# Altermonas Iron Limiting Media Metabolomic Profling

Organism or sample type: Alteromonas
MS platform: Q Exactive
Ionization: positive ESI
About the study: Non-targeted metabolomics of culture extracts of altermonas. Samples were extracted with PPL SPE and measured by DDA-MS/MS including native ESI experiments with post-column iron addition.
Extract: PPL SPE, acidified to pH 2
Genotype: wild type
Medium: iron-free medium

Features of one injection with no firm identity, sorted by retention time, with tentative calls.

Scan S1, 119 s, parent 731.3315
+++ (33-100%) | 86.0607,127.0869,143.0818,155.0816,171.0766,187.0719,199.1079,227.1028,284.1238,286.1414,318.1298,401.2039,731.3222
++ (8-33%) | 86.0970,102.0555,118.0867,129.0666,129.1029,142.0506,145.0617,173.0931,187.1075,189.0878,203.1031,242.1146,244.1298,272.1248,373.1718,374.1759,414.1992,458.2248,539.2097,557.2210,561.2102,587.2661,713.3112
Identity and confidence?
Fragments with one fitting formula: 171.0766 C7H11N2O3+, 155.0816 C7H11N2O2+, 143.0818 C6H11N2O2+, 142.0506 C6H8NO3+, 129.1029 C6H13N2O+, 127.0869 C6H11N2O+, 118.0867 C5H12NO2+, 102.0555 C4H8NO2+, 86.0970 C5H12N+, 86.0607 C4H8NO+. Commonly read as 86.0970 (leucine or isoleucine immonium), though other structures fit. No confident formula. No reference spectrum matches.

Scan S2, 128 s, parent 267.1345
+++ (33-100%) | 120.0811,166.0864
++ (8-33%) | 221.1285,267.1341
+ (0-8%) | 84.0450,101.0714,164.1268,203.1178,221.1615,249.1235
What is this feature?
[M+H]+ of C13H18N2O4; probably H-Thr-Phe-OH, CC(O)C(N)C(=O)NC(Cc1ccccc1)C(=O)O or a near isomer.
Ranked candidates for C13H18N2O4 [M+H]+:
H-Thr-Phe-OH, CC(O)C(N)C(=O)NC(Cc1ccccc1)C(=O)O (0.86)
none of these (0.14)
Annotated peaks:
84.0450 C4H6NO+
120.0811 C8H10N+
166.0864 C9H12NO2+
203.1178 C12H15N2O+ loss of CH2O2 + H2O
221.1285 C12H17N2O2+ loss of CH2O2
249.1235 C13H17N2O3+ loss of H2O
267.1341 precursor

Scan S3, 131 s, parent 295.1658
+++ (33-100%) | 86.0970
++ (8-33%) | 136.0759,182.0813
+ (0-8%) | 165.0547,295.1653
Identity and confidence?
[M+H]+ of C15H22N2O4; a weak lead is H-Leu-Tyr-OH, CC(C)CC(N)C(=O)NC(Cc1ccc(O)cc1)C(=O)O or something close to it.
Ranked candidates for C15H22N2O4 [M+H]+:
H-Leu-Tyr-OH, CC(C)CC(N)C(=O)NC(Cc1ccc(O)cc1)C(=O)O (0.65)
Ile-Tyr, CCC(C)C(N)C(=O)NC(Cc1ccc(O)cc1)C(=O)O (0.11)
none of these (0.24)
Annotated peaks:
86.0970 C5H12N+
136.0759 C8H10NO+
165.0547 C9H9O3+
182.0813 C9H12NO3+
295.1653 precursor

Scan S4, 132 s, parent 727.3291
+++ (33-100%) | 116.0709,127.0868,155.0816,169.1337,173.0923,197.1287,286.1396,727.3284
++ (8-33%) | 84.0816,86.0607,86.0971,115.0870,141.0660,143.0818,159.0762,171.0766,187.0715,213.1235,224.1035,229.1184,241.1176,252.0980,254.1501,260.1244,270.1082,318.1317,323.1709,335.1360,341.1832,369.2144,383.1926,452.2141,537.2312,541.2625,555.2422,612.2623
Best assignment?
Fragments with one fitting formula: 173.0923 C7H13N2O3+, 171.0766 C7H11N2O3+, 159.0762 C6H11N2O3+, 155.0816 C7H11N2O2+, 143.0818 C6H11N2O2+, 141.0660 C6H9N2O2+, 127.0868 C6H11N2O+, 116.0709 C5H10NO2+, 115.0870 C5H11N2O+, 86.0971 C5H12N+, 86.0607 C4H8NO+, 84.0816 C5H10N+. No confident formula. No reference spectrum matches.

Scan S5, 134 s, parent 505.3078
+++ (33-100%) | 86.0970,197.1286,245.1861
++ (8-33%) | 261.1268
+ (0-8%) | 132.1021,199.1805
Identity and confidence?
Fragments with one fitting formula: 132.1021 C6H14NO2+, 86.0970 C5H12N+. Commonly read as 86.0970 (leucine or isoleucine immonium), though other structures fit. Formula candidates: C31H41N2O4+ (score 0.20, explains 100%). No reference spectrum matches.

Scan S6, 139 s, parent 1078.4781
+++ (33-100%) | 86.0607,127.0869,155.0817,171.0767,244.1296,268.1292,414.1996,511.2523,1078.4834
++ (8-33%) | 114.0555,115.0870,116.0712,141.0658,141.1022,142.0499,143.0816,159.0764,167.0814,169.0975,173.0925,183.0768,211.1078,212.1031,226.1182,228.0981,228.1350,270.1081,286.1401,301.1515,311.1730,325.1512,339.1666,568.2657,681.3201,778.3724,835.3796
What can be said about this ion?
Fragments with one fitting formula: 173.0925 C7H13N2O3+, 171.0767 C7H11N2O3+, 169.0975 C8H13N2O2+, 159.0764 C6H11N2O3+, 155.0817 C7H11N2O2+, 143.0816 C6H11N2O2+, 142.0499 C6H8NO3+, 141.0658 C6H9N2O2+, 127.0869 C6H11N2O+, 116.0712 C5H10NO2+, 115.0870 C5H11N2O+, 114.0555 C5H8NO2+, 86.0607 C4H8NO+. No confident formula. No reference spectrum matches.

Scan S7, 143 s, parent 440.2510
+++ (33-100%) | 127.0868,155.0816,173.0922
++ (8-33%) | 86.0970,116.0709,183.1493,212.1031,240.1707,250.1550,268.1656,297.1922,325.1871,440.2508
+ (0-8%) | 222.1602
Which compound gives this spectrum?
[M+H]+ of C20H33N5O6; a weak lead is CC(C)CC(NC(=O)C1CCCN1C(=O)CN)C(=O)NCC(=O)N1CCCC1C(=O)O or something close to it.
Ranked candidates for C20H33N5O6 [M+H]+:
CC(C)CC(NC(=O)C1CCCN1C(=O)CN)C(=O)NCC(=O)N1CCCC1C(=O)O (0.56)
CCC(C)C(NC(=O)C1CCCN1C(=O)CN)C(=O)NCC(=O)N1CCCC1C(=O)O (0.14)
none of these (0.30)
Annotated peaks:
86.0970 C5H12N+
116.0709 C5H10NO2+
127.0868 C6H11N2O+
155.0816 C7H11N2O2+
173.0922 C7H13N2O3+
183.1493 C10H19N2O+
212.1031 C9H14N3O3+
240.1707 C12H22N3O2+
250.1550 C13H20N3O2+
268.1656 C13H22N3O3+
297.1922 C14H25N4O3+
325.1871 C15H25N4O4+
440.2508 precursor

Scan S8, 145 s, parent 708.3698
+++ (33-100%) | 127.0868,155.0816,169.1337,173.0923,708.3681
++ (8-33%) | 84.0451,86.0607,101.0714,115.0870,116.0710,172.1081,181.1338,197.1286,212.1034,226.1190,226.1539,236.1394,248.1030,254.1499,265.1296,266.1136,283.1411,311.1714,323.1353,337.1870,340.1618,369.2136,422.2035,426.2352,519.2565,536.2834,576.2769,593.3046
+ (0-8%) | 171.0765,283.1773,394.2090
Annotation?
Ion C31H50N9O10+, likely [M+H]+ of C31H49N9O10; structure open.
Annotated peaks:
84.0451 C4H6NO+
86.0607 C4H8NO+
101.0714 C4H9N2O+
115.0870 C5H11N2O+
116.0710 C5H10NO2+
127.0868 C6H11N2O+
155.0816 C7H11N2O2+
169.1337 C9H17N2O+
171.0765 C7H11N2O3+
172.1081 C7H14N3O2+
173.0923 C7H13N2O3+
181.1338 C10H17N2O+
197.1286 C10H17N2O2+
212.1034 C9H14N3O3+
226.1190 C10H16N3O3+
226.1539 C9H18N6O+•
236.1394 C12H18N3O2+
248.1030 C12H14N3O3+
254.1499 C12H20N3O3+
266.1136 C12H16N3O4+
283.1773 C13H23N4O3+
519.2565 C24H35N6O7+
708.3681 precursor

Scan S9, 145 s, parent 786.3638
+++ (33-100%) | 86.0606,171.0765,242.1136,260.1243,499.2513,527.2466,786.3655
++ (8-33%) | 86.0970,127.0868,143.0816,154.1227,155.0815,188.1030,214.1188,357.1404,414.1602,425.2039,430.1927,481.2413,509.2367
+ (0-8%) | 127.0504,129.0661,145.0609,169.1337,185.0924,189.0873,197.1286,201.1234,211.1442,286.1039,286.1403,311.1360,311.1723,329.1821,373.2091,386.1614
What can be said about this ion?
Fragments with one fitting formula: 171.0765 C7H11N2O3+, 145.0609 C5H9N2O3+, 143.0816 C6H11N2O2+, 127.0868 C6H11N2O+, 127.0504 C5H7N2O2+, 86.0970 C5H12N+, 86.0606 C4H8NO+. Commonly read as 86.0970 (leucine or isoleucine immonium), though other structures fit. No confident formula. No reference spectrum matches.

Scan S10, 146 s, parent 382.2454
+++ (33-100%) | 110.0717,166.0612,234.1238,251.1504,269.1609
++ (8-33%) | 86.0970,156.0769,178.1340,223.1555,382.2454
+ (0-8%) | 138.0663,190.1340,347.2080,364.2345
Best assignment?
[M+H]+ of C18H31N5O4; a weak lead is CCC(C)C(N)C(=O)NC(Cc1cnc[nH]1)C(=O)NC(CC(C)C)C(=O)O or something close to it. Class: Polypeptides.
Ranked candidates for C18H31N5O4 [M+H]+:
CC(C)CC(N)C(=O)NC(Cc1cnc[nH]1)C(=O)NC(CC(C)C)C(=O)O (0.15)
CCC(C)C(NC(=O)C(Cc1cnc[nH]1)NC(=O)C(N)CC(C)C)C(=O)O (0.09)
CCC(C)C(N)C(=O)NC(Cc1cnc[nH]1)C(=O)NC(CC(C)C)C(=O)O (0.05)
CCC(C)C(N)C(=O)NC(Cc1cnc[nH]1)C(=O)NC(C(=O)O)C(C)CC (0.04)
none of these (0.67)
Annotated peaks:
86.0970 C5H12N+
110.0717 C5H8N3+
138.0663 C6H8N3O+
156.0769 C6H10N3O2+
166.0612 C7H8N3O2+
178.1340 C10H16N3+
190.1340 C11H16N3+
223.1555 C11H19N4O+
234.1238 C12H16N3O2+
251.1504 C12H19N4O2+
269.1609 C12H21N4O3+
347.2080 C18H27N4O3+ loss of H2O + NH3
364.2345 C18H30N5O3+ loss of H2O
382.2454 precursor

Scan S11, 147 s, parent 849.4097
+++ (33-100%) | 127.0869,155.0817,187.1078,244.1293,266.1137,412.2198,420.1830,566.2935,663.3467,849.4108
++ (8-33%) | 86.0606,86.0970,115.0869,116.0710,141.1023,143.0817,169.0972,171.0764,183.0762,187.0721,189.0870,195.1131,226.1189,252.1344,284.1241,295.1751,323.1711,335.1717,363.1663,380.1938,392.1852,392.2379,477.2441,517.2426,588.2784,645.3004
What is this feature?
Fragments with one fitting formula: 171.0764 C7H11N2O3+, 155.0817 C7H11N2O2+, 143.0817 C6H11N2O2+, 141.1023 C7H13N2O+, 127.0869 C6H11N2O+, 116.0710 C5H10NO2+, 115.0869 C5H11N2O+, 86.0970 C5H12N+, 86.0606 C4H8NO+. Commonly read as 86.0970 (leucine or isoleucine immonium), though other structures fit. No confident formula. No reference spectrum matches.

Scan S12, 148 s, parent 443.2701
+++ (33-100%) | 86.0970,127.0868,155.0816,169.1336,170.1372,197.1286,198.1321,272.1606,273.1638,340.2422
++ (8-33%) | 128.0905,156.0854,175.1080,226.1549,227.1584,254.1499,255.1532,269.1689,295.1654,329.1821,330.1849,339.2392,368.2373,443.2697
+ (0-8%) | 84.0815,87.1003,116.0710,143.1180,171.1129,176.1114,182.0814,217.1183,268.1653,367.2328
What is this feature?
Precursor loses C2H5NO2 to 368.2373. Fragments with one fitting formula: 127.0868 C6H11N2O+, 86.0970 C5H12N+. Commonly read as 86.0970 (leucine or isoleucine immonium), though other structures fit. No confident formula. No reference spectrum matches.

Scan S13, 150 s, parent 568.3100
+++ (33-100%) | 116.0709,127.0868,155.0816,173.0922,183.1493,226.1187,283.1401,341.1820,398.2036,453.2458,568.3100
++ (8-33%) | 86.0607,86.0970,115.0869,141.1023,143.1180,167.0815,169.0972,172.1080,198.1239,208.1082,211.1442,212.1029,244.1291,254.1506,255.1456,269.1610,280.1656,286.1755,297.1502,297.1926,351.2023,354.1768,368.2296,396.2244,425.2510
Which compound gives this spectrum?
Ion C25H42N7O8+, likely [M+H]+ of C25H41N7O8; structure open.
Annotated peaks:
86.0607 C4H8NO+
86.0970 C5H12N+
115.0869 C5H11N2O+
116.0709 C5H10NO2+
127.0868 C6H11N2O+
141.1023 C7H13N2O+
143.1180 C7H15N2O+
155.0816 C7H11N2O2+
167.0815 C8H11N2O2+
169.0972 C8H13N2O2+
172.1080 C7H14N3O2+
173.0922 C7H13N2O3+
183.1493 C10H19N2O+
198.1239 C9H16N3O2+
208.1082 C10H14N3O2+
211.1442 C11H19N2O2+
212.1029 C9H14N3O3+
226.1187 C10H16N3O3+
244.1291 C10H18N3O4+
254.1506 C12H20N3O3+
255.1456 C11H19N4O3+
280.1656 C14H22N3O3+
286.1755 C13H24N3O4+
297.1502 C19H21O3+
341.1820 C15H25N4O5+
354.1768 C15H24N5O5+
396.2244 C18H30N5O5+
398.2036 C17H28N5O6+
425.2510 C19H33N6O5+
453.2458 C20H33N6O6+
568.3100 precursor

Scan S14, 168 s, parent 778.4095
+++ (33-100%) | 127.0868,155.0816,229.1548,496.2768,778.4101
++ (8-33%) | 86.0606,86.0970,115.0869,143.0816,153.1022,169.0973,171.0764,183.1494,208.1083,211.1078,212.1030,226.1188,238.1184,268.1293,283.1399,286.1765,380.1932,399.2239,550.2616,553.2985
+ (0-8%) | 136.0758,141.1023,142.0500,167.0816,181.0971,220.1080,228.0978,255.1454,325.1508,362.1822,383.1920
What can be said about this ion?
Ion C35H56N9O11+, likely [M+H]+ of C35H55N9O11; structure open.
Annotated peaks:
86.0606 C4H8NO+
86.0970 C5H12N+
115.0869 C5H11N2O+
127.0868 C6H11N2O+
136.0758 C8H10NO+
141.1023 C7H13N2O+
142.0500 C6H8NO3+
143.0816 C6H11N2O2+
153.1022 C8H13N2O+
155.0816 C7H11N2O2+
167.0816 C8H11N2O2+
169.0973 C8H13N2O2+
171.0764 C7H11N2O3+
181.0971 C9H13N2O2+
183.1494 C10H19N2O+
208.1083 C10H14N3O2+
211.1078 C10H15N2O3+
212.1030 C9H14N3O3+
220.1080 C11H14N3O2+
226.1188 C10H16N3O3+
228.0978 C9H14N3O4+
229.1548 C11H21N2O3+
238.1184 C11H16N3O3+
268.1293 C12H18N3O4+
550.2616 C24H36N7O8+
553.2985 C25H41N6O8+
778.4101 precursor

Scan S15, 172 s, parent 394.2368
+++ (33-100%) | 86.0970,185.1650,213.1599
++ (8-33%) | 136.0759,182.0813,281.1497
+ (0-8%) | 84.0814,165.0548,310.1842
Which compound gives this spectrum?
Ion formula C25H32NO3+; adduct and structure open. May be an in-source fragment. Some main peaks are unassigned, so the spectrum may be mixed.
